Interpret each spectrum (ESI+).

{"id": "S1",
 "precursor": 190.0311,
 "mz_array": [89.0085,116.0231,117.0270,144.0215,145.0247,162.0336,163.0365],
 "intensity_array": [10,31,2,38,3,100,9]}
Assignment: Likely calcium adduct ion: CaC6H13NOCl+. Estimated probability 0.62. Observed at 87 s.

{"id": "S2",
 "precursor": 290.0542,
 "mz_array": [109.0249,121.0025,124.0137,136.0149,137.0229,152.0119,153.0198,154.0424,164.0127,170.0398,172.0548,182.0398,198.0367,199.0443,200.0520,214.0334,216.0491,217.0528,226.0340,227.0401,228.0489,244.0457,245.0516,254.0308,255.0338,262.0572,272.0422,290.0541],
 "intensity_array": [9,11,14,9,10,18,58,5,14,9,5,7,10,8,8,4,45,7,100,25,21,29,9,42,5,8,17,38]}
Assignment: Losses from the precursor: H2O to 272.0422. Low-mass fragments fit 137.0229 C7H5O3+. Observed at 182 s.

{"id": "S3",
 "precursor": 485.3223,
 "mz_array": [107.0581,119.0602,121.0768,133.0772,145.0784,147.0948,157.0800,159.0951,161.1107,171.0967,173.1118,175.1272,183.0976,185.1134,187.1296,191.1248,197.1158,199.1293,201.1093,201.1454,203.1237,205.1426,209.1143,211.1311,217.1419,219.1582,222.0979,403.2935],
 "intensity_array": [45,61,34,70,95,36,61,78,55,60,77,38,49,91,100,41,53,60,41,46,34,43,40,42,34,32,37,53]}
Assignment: Low-mass fragments fit 119.0602 C7H7N2+. Observed at 202 s.

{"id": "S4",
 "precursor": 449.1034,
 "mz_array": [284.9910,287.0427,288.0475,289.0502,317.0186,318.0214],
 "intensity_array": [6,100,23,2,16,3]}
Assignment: Ranked ion formulas (unconfirmed): C20H21N2O8S+, score 0.08. Observed at 183 s.

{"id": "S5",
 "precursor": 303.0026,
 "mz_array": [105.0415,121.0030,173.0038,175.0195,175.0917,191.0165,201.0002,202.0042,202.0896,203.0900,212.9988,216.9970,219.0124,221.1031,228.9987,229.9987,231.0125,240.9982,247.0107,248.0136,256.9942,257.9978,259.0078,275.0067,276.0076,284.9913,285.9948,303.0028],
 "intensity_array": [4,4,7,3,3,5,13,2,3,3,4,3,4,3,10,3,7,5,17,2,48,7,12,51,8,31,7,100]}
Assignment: Likely iron adduct ion: FeC13H13NO2S+. Estimated probability 0.78. Observed at 175 s.

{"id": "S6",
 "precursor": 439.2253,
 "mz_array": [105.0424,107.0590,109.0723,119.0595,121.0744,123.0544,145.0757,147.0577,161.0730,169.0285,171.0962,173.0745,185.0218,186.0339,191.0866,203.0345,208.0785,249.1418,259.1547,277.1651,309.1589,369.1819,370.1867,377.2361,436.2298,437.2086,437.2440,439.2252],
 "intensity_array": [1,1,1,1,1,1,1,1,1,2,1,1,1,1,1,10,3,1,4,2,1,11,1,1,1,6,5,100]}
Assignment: Low-mass fragments fit 145.0757 C9H9N2+. Observed at 201 s.

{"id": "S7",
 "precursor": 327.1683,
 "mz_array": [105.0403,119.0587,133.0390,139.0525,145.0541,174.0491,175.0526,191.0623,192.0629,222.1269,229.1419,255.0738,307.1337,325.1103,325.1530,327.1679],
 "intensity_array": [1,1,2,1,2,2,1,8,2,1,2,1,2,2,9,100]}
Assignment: Likely formula C17H24N2O3 ([M+Na]+, ion C17H24N2NaO3+). Observed at 157 s.

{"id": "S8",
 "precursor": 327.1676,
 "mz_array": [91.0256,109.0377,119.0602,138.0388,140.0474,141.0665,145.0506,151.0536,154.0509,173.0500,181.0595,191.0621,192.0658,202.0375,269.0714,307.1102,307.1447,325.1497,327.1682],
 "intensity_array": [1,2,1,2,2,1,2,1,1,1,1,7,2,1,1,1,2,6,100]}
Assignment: Tentative composition C17H24N2NaO3+. This scan alone may not settle the call. Observed at 158 s.

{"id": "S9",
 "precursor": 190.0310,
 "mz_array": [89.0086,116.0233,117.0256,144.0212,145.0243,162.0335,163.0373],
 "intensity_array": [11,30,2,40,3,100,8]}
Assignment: Likely calcium adduct ion: CaC6H13NOCl+. Estimated probability 0.62. Observed at 86 s.

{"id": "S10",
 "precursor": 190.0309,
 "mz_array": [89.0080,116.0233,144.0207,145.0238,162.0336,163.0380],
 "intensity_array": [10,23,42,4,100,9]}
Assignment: Likely calcium adduct ion: CaC6H13NOCl+. Estimated probability 0.62. Observed at 84 s.

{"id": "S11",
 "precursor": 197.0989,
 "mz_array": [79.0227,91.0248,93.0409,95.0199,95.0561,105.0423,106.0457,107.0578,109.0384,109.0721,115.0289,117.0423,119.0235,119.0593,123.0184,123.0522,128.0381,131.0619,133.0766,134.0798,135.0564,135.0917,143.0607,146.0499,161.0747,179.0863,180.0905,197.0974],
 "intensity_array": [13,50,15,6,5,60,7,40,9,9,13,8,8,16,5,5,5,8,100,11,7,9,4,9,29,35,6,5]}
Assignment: Low-mass fragments fit 135.0917 C8H11N2+. Observed at 177 s.

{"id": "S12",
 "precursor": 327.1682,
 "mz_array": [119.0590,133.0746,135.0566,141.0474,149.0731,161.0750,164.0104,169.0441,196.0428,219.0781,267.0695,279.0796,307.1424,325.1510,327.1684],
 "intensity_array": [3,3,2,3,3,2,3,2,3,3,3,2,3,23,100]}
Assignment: Tentative composition C17H24N2NaO3+. This scan alone may not settle the call. Observed at 160 s.

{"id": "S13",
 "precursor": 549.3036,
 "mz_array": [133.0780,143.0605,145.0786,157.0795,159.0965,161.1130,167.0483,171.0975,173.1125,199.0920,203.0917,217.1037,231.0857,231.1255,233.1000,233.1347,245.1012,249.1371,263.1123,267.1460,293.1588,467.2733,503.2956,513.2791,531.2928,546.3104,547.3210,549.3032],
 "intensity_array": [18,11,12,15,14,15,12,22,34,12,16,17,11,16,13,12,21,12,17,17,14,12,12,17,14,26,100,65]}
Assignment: Losses from the precursor: H2O to 531.2928. Low-mass fragments fit 143.0605 C9H7N2+. Observed at 194 s.

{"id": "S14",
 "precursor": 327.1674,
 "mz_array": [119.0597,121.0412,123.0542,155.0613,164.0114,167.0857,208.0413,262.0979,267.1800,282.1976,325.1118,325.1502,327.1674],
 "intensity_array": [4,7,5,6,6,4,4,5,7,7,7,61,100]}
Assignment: Tentative composition C17H24N2NaO3+. This scan alone may not settle the call. Observed at 161 s.

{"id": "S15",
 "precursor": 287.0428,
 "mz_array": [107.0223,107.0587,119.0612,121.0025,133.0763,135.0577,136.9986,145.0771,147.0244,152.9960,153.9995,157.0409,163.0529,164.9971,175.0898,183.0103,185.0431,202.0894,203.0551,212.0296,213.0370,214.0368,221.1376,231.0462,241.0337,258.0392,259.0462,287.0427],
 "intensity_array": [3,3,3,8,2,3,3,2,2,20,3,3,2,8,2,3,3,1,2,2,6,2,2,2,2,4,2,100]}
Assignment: Losses from the precursor: CO to 259.0462. Low-mass fragments fit 133.0763 C8H9N2+. Observed at 195 s.

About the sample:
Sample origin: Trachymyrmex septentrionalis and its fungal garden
Acquired on: impact HD
Study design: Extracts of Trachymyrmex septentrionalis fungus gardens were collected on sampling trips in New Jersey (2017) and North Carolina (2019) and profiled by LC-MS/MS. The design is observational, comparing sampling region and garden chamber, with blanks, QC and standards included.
Material: fungus garden
Latitude and longitude as deposited: 35.86 N, 78.76 W
Extract: dichloromethane:methanol 2:1
Data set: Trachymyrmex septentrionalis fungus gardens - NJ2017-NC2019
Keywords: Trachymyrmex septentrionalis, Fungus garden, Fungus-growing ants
